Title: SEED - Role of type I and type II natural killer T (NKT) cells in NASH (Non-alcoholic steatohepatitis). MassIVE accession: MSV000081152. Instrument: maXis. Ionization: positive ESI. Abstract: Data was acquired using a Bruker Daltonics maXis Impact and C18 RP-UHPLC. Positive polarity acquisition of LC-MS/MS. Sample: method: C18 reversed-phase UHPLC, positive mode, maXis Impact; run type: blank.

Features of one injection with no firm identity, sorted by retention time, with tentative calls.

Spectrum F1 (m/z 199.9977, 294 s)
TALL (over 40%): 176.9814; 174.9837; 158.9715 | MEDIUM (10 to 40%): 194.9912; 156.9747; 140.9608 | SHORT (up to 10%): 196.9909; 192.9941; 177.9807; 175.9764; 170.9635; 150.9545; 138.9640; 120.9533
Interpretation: Likely inorganic or metal-containing ion.

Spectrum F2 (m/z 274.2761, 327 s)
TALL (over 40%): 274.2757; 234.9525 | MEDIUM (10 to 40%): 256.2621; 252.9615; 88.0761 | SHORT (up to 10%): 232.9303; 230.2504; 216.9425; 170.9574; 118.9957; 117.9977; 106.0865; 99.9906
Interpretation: The ion is C16H36NO2+.

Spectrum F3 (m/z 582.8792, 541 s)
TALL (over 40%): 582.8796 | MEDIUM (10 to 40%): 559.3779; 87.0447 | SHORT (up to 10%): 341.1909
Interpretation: Best ion formula, uncertain: C18H9BrNaO14S+.
